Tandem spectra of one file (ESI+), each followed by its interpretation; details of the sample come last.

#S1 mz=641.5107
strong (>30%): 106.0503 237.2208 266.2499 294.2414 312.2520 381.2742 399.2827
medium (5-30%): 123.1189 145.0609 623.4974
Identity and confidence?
Ion formula C36H69N2O7+; adduct and structure open. A better scan would help confirm this. Observed at 8.2 min.

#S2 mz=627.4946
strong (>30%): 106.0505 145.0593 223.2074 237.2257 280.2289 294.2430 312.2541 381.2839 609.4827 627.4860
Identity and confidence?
Likely formula C35H66N2O7 ([M+H]+, ion C35H67N2O7+). Observed at 8.0 min.

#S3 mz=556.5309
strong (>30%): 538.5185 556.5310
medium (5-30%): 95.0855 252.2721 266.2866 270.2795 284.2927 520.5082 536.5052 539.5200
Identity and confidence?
A weak lead: Cer 34:0;O3, C34H69NO4, [M+H]+. A better scan would help confirm this. Observed at 8.5 min.
Fragment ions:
  95.0855 = C7H11+
  270.2795 = C17H36NO+
  520.5082 = C34H66NO2+ (2 H2O lost)
  538.5185 = C34H68NO3+ (H2O lost)
  556.5310 = C34H70NO4+ precursor

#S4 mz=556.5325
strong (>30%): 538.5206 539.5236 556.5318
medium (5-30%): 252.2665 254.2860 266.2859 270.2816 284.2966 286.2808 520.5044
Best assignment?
Ion formula C34H70NO4+; adduct and structure open. A better scan would help confirm this. Observed at 8.4 min.

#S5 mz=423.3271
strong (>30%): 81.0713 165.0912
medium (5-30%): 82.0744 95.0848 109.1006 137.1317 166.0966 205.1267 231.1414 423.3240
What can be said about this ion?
Ion formula probably C29H43O2+. A better scan would help confirm this. Observed at 8.1 min.
Structure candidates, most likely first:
  Vatiquinone, CC(C)=CCCC(C)=CCCC(C)=CCCC(C)(O)CCC1=C(C)C(=O)C(C)=C(C)C1=O as [M+H-H2O]+ (0.25)
  CC(C)=CCCC(C)=CC=CC(C)=CCCC1(C)CCc2c(C)c(O)c(C)c(C)c2O1 as [M+H]+ (0.03)
  something else (0.72)
Fragment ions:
  95.0848 = C7H11+
  109.1006 = C8H13+
  137.1317 = C10H17+
  165.0912 = C10H13O2+
  423.3240 = C29H43O2+ precursor

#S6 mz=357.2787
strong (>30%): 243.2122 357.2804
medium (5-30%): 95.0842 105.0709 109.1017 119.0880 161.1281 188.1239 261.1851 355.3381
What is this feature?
Ion formula C24H37O2+; adduct and structure open. Observed at 8.0 min.

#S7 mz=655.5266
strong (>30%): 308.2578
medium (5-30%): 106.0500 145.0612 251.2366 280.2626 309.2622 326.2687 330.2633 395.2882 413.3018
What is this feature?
Ion formula C37H71N2O7+; adduct and structure open. Likely class: Carboxylic acids and derivatives. Observed at 8.4 min.
Fragment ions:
  106.0500 = C3H8NO3+
  145.0612 = C5H9N2O3+
  251.2366 = C17H31O+
  326.2687 = C19H36NO3+
  413.3018 = C22H41N2O5+

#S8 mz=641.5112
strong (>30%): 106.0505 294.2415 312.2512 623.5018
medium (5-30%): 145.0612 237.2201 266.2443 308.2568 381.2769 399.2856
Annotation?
Ion formula C36H69N2O7+; adduct and structure open. A better scan would help confirm this. Observed at 8.2 min.

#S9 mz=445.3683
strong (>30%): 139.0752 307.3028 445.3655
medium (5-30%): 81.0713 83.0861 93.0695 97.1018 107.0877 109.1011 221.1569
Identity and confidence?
By mass alone: 109.1011 C8H13+, 97.1018 C7H13+, 93.0695 C7H9+, 83.0861 C6H11+. Observed at 8.3 min.

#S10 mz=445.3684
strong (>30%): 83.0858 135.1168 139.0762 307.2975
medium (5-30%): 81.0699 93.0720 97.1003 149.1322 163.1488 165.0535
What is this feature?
Ion formula probably C29H49O3+. Observed at 8.3 min.

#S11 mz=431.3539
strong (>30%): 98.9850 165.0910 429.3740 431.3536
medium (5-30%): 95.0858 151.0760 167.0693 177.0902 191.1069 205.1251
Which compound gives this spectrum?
By mass alone: 151.0760 C9H11O2+, 95.0858 C7H11+. Observed at 8.5 min.

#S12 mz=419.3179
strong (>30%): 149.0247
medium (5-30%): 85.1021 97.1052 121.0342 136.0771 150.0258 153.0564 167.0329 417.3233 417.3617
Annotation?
Unknown. Observed at 8.0 min.

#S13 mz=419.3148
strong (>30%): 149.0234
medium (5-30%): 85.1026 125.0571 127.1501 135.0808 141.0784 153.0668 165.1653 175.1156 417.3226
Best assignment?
Ion formula probably C26H43O4+. Likely class: Benzene and substituted derivatives. Observed at 8.0 min.
Structure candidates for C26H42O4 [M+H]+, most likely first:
  Diisononyl phthalate, CC(C)CCCCCCOC(=O)c1ccccc1C(=O)OCCCCCCC(C)C (0.26)
  something else (0.74)
Fragment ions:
  135.0808 = C9H11O+
  149.0234 = C8H5O3+

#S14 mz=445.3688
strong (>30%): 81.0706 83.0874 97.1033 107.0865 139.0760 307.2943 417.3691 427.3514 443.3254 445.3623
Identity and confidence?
By mass alone: 139.0760 C8H11O2+, 81.0706 C6H9+. Observed at 8.3 min.

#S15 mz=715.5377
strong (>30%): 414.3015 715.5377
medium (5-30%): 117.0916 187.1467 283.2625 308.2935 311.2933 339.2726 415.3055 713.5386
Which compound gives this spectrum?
By mass alone: 117.0916 C6H13O2+. Observed at 8.2 min.

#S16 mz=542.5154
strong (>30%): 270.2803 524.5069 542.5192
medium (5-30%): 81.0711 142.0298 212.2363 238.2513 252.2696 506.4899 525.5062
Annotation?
Ion formula C33H68NO4+; adduct and structure open. A better scan would help confirm this. Observed at 8.2 min.

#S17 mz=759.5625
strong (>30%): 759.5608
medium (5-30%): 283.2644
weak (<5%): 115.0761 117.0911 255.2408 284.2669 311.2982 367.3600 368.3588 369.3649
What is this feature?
By mass alone: 117.0911 C6H13O2+, 115.0761 C6H11O2+. Observed at 8.2 min.

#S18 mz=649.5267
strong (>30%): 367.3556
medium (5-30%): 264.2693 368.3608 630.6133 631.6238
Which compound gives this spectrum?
Ranked ion formulas (unconfirmed): C37H69N4O5+, score 0.08. Observed at 8.2 min.

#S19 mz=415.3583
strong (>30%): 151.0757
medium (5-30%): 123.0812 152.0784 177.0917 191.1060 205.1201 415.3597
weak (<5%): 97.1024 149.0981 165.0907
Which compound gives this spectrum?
By mass alone: 151.0757 C9H11O2+, 123.0812 C8H11O+. Ranked ion formulas (unconfirmed): C28H47O2+, score 0.34. Observed at 8.3 min.

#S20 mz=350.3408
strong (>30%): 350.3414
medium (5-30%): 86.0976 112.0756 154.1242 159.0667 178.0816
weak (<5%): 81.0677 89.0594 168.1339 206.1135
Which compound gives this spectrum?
By mass alone: 112.0756 C6H10NO+, 89.0594 C4H9O2+. Often a marker: 89.0594 (polyethylene glycol unit); isomers are possible. Observed at 8.0 min.

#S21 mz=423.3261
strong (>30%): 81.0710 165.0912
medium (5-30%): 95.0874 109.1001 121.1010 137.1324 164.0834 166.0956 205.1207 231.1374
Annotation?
Ion formula probably C29H43O2+. A better scan would help confirm this. Observed at 8.1 min.
Structure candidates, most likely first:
  Vatiquinone, CC(C)=CCCC(C)=CCCC(C)=CCCC(C)(O)CCC1=C(C)C(=O)C(C)=C(C)C1=O as [M+H-H2O]+ (0.29)
  CC(C)=CCCC(C)=CC=CC(C)=CCCC1(C)CCc2c(C)c(O)c(C)c(C)c2O1 as [M+H]+ (0.04)
  something else (0.67)
Fragment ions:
  81.0710 = C6H9+
  121.1010 = C9H13+
  137.1324 = C10H17+
  164.0834 = C10H12O2+•
  165.0912 = C10H13O2+
  231.1374 = C15H19O2+

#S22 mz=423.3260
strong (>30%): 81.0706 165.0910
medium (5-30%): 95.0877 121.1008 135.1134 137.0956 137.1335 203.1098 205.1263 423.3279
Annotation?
Ion formula probably C29H43O2+. A better scan would help confirm this. Observed at 8.1 min.
Structure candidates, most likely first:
  Vatiquinone, CC(C)=CCCC(C)=CCCC(C)=CCCC(C)(O)CCC1=C(C)C(=O)C(C)=C(C)C1=O as [M+H-H2O]+ (0.29)
  CC(C)=CCCC(C)=CC=CC(C)=CCCC1(C)CCc2c(C)c(O)c(C)c(C)c2O1 as [M+H]+ (0.04)
  something else (0.67)
Fragment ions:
  81.0706 = C6H9+
  121.1008 = C9H13+
  137.0956 = C9H13O+
  137.1335 = C10H17+
  165.0910 = C10H13O2+
  423.3279 = C29H43O2+ precursor

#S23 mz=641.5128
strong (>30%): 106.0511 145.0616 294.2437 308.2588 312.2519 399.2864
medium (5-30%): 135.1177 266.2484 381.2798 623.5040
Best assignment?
Likely formula C36H68N2O7 ([M+H]+, ion C36H69N2O7+). Likely class: Carboxylic acids and derivatives. Observed at 8.2 min.
Structure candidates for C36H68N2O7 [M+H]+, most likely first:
  CC(C)CCCCCCCCCCCC(=O)OC(CCCCCCCCCCC(C)C)CC(=O)NCC(=O)NC(CO)C(=O)O (0.13)
  NAGlySer 15:0/16:0, CCCCCCCCCCCCCCC(=O)OC(CCCCCCCC)CCCCCCC(=O)NCC(=O)NC(CO)C(=O)O (0.11)
  Topostin D (D640), CCCCCCCCCCCCCC(CC(=O)NCC(=O)NC(CO)C(=O)O)OC(=O)CCCCCCCCCCCC(C)C (0.09)
  something else (0.67)
Fragment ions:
  135.1177 = C10H15+
  145.0616 = C5H9N2O3+
  266.2484 = C17H32NO+
  294.2437 = C18H32NO2+
  308.2588 = C19H34NO2+
  399.2864 = C21H39N2O5+

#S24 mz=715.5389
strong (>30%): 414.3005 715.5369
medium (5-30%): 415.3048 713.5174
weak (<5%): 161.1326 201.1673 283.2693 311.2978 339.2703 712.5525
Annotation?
By mass alone: 161.1326 C12H17+. Observed at 8.2 min.

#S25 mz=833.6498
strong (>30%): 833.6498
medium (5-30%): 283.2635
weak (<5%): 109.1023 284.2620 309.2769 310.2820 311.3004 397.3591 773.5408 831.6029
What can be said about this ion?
No confident match or formula. Observed at 8.1 min.

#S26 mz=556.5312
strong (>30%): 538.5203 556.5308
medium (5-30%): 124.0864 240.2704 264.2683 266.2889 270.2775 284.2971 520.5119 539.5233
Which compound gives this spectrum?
A weak lead: Cer 34:0;O3, C34H69NO4, [M+H]+. Observed at 8.4 min.

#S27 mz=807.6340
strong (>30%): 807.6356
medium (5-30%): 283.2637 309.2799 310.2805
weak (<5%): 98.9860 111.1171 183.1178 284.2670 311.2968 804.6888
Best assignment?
By mass alone: 111.1171 C8H15+. Observed at 8.1 min.

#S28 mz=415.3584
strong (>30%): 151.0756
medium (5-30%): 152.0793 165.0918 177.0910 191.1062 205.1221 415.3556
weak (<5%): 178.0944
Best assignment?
Ion formula probably C28H47O2+. Likely class: Prenol lipids. Observed at 8.3 min.
Structure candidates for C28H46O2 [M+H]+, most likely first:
  CC(C)=CCCC(C)CCCC(C)CCCC1(C)CCc2cc(O)c(C)c(C)c2O1 (0.25)
  CC(C)=CCCC(C)CCCC(C)CCCC1(C)CCc2c(C)c(O)cc(C)c2O1 (0.13)
  something else (0.62)
Fragment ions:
  151.0756 = C9H11O2+
  165.0918 = C10H13O2+
  177.0910 = C11H13O2+
  191.1062 = C12H15O2+
  205.1221 = C13H17O2+
  415.3556 = C28H47O2+ precursor

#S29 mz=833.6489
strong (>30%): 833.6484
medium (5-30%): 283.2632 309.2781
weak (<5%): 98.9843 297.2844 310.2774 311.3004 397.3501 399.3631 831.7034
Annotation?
Unassigned. Observed at 8.1 min.

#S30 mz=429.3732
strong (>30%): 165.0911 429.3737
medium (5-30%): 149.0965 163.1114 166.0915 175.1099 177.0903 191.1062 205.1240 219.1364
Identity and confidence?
Ion formula C29H49O2+; adduct and structure open. A better scan would help confirm this. Observed at 8.3 min.
Fragment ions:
  149.0965 = C10H13O+
  163.1114 = C11H15O+
  165.0911 = C10H13O2+
  191.1062 = C12H15O2+
  429.3737 = C29H49O2+ precursor

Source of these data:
Species: Homo sapiens
Instrument: maXis
Preparation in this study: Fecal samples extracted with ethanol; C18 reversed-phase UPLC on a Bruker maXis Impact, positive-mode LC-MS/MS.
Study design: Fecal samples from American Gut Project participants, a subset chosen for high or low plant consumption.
Run details: extract: ethanol; material: feces; method: C18 RP-UPLC, Bruker maXis Impact, positive mode
Dataset: AGP high/low plant consumption subset
Tags: fecal, human
